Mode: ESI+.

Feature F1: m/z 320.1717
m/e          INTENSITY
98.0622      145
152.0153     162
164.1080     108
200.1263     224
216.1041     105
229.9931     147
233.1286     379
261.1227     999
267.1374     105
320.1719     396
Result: [M+H]+ of C15H21N5O3; a weak lead is N=C(N)NCCCC1NC(=O)C(Cc2ccc(O)cc2)NC1=O or something close to it. RT = 1.0 min.
Annotated peaks: 164.1080 C10H14NO+ | 233.1286 C13H17N2O2+ (loss of C2H5N3O) | 261.1227 C12H15N5O2+• | 320.1719 C15H22N5O3+ (precursor)
Structure candidates for C15H21N5O3 [M+H]+, most likely first: N=C(N)NCCCC1NC(=O)C(Cc2ccc(O)cc2)NC1=O: 0.60 | not listed: 0.40

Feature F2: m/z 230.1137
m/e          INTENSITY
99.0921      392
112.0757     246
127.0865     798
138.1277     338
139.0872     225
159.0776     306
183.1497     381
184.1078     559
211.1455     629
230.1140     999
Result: Likely formula C9H15N3O4 ([M+H]+, ion C9H16N3O4+). RT = 0.9 min.
Annotated peaks: 99.0921 C5H11N2+ | 112.0757 C6H10NO+ | 127.0865 C6H11N2O+ | 139.0872 C7H11N2O+ (loss of C2H5NO3) | 159.0776 C6H11N2O3+ (loss of C3H5NO) | 184.1078 C8H14N3O2+ (loss of CH2O2) | 230.1140 C9H16N3O4+ (precursor)
Structure candidates for C9H15N3O4 [M+H]+, most likely first: C=C(NC(=O)C(C)N)C(=O)NC(C)C(=O)O (in silico): 0.10 | not listed: 0.90

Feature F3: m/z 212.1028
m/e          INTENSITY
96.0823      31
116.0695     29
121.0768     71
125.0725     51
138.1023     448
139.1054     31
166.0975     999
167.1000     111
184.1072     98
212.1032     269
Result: Likely formula C9H13N3O3 ([M+H]+, ion C9H14N3O3+). A better scan would help confirm this. RT = 1.0 min.
Annotated peaks: 121.0768 C7H9N2+ (loss of C2H5NO3) | 138.1023 C7H12N3+ (loss of C2H2O3) | 166.0975 C8H12N3O+ (loss of CH2O2) | 212.1032 C9H14N3O3+ (precursor)

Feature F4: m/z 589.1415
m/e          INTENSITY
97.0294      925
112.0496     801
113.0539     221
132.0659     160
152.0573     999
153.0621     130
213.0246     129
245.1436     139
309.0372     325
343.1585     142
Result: [M+H]+ of C19H25N8O12P; a weak lead is Nc1ccn(C2OC(COP(=O)(O)OC3C(O)C(CO)OC3n3cnc4c(=O)[nH]c(N)nc43)C(O)C2O)c(=O)n1 or something close to it. RT = 1.1 min.
Annotated peaks: 97.0294 C5H5O2+ | 132.0659 C5H10NO3+ | 152.0573 C5H6N5O+ | 213.0246 C5H9O9+
Structure candidates for C19H25N8O12P [M+H]+, most likely first: Nc1ccn(C2OC(COP(=O)(O)OC3C(CO)OC(n4cnc5c(=O)[nH]c(N)nc54)C3O)C(O)C2O)c(=O)n1: 0.30 | Nc1ccn(C2OC(COP(=O)(O)OC3C(O)C(CO)OC3n3cnc4c(=O)[nH]c(N)nc43)C(O)C2O)c(=O)n1: 0.18 | Nc1ccn(C2OC(CO)C(OP(=O)(O)OCC3OC(n4cnc5c(=O)[nH]c(N)nc54)C(O)C3O)C2O)c(=O)n1: 0.09 | N=C1N=C2C(N=CN2C2OC(CO)C(C(OP(=O)(O)O)C3OC(n4ccc(N)nc4=O)C(O)C3O)C2O)C(=O)N1: 0.04 | not listed: 0.39

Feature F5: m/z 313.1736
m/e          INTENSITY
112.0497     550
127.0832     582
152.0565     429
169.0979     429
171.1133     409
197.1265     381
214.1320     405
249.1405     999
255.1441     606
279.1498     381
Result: Small ions: 171.1133 C8H15N2O2+. RT = 1.0 min

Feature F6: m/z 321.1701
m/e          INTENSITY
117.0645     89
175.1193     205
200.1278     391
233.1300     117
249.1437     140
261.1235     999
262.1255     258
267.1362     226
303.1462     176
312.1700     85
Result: Unassigned. RT = 1.0 min

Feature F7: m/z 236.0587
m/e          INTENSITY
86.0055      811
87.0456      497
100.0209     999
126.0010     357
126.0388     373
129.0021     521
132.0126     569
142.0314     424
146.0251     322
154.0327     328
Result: Best ion formula, uncertain: C8H14NO5S+. RT = 1.2 min

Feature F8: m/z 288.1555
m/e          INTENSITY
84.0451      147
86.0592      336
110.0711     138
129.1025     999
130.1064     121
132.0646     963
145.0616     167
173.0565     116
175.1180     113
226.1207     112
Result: Best ion formula, uncertain: C12H22N3O5+. RT = 1.0 min.
Annotated peaks: 84.0451 C4H6NO+ | 110.0711 C5H8N3+ | 129.1025 C6H13N2O+ | 145.0616 C5H9N2O3+ | 173.0565 C6H9N2O4+
Structure candidates for C12H21N3O5 [M+H]+, most likely first: CC(C)C(NC(=O)CN)C(=O)N1CC(O)CC1C(=O)O: 0.07 | CC(C)C(NC(=O)CN)C(=O)N1CCC(O)C1C(=O)O (in silico): 0.04 | not listed: 0.89

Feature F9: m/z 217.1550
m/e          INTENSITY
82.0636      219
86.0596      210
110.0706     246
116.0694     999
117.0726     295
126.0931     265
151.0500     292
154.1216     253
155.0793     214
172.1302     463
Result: Best ion formula, uncertain: C10H21N2O3+. A better scan would help confirm this. Some main peaks are unassigned, so the spectrum may be mixed. RT = 1.0 min

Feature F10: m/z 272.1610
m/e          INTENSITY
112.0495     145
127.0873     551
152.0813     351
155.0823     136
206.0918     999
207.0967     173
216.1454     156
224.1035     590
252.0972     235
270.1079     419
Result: Composition C12H22N3O4+; not identified further. A better scan would help confirm this. RT = 1.1 min.
Annotated peaks: 127.0873 C6H11N2O+ | 152.0813 C7H10N3O+ | 155.0823 C7H11N2O2+ | 206.0918 C10H12N3O2+ (loss of C2H10O2) | 224.1035 C10H14N3O3+ (loss of C2H8O)
Structure candidates for C12H21N3O4 [M+H]+, most likely first: Gly-Pro-Val, CC(C)C(NC(=O)C1CCCN1C(=O)CN)C(=O)O: 0.20 | not listed: 0.80

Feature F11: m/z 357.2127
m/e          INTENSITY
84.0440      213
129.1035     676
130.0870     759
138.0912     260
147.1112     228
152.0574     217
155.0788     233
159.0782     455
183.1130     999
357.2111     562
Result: Small ions: 138.0912 C8H12NO+, 130.0870 C6H12NO2+, 84.0440 C4H6NO+. RT = 1.0 min

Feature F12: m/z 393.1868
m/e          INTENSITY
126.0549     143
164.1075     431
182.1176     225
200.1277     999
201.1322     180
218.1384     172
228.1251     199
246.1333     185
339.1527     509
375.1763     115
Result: Best ion formula, uncertain: C16H29N2O9+. RT = 1.0 min.
Annotated peaks: 126.0549 C6H8NO2+ | 164.1075 C10H14NO+ | 182.1176 C10H16NO2+ | 200.1277 C10H18NO3+ | 218.1384 C10H20NO4+ | 246.1333 C11H20NO5+ | 375.1763 C16H27N2O8+ (loss of H2O)

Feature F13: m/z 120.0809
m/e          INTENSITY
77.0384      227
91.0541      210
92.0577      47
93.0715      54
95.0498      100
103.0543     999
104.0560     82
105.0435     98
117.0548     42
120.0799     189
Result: Composition C8H10N+; not identified further. A better scan would help confirm this. RT = 1.1 min.
Annotated peaks: 77.0384 C6H5+ (loss of C2H5N) | 91.0541 C7H7+ (loss of CH3N) | 103.0543 C8H7+ (loss of NH3) | 120.0799 C8H10N+ (precursor)

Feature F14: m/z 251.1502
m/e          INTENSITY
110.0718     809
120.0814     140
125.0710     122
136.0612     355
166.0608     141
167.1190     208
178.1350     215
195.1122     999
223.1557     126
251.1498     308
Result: Likely formula C12H18N4O2 ([M+H]+, ion C12H19N4O2+). Likely class: Carboxylic acids and derivatives. A better scan would help confirm this. RT = 1.0 min.
Annotated peaks: 110.0718 C5H8N3+ | 120.0814 C8H10N+ | 125.0710 C6H9N2O+ | 166.0608 C7H8N3O2+ (loss of C5H11N) | 167.1190 C9H15N2O+ (loss of C3H4N2O) | 178.1350 C10H16N3+ (loss of C2H3NO2) | 195.1122 C10H15N2O2+ (loss of C2H4N2) | 223.1557 C11H19N4O+ (loss of CO) | 251.1498 C12H19N4O2+ (precursor)
Structure candidates for C12H18N4O2 [M+H]+, most likely first: Cyclo(histidyl-leucyl), CC(C)CC1NC(=O)C(Cc2cnc[nH]2)NC1=O: 0.30 | not listed: 0.70

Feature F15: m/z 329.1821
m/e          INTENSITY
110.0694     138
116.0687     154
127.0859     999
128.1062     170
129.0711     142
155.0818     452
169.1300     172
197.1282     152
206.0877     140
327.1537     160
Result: Best ion formula, uncertain: C14H25N4O5+. A better scan would help confirm this. RT = 1.1 min.
Annotated peaks: 127.0859 C6H11N2O+ | 129.0711 C10H9+ | 155.0818 C7H11N2O2+ | 197.1282 C10H17N2O2+

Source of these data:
Source: Parabacteroides johnsonii
Instrument: maXis
Study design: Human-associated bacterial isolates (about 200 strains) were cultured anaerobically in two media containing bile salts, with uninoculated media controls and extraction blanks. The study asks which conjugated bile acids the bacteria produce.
Run details: medium: fecal culture medium with bile salts; time: 72 h anaerobic incubation; strain: Parabacteroides johnsonii CL02T12C29; extract: methanol; material: bacterial culture; method: polar C18 reverse phase, positive ESI, maXis Q-ToF
Data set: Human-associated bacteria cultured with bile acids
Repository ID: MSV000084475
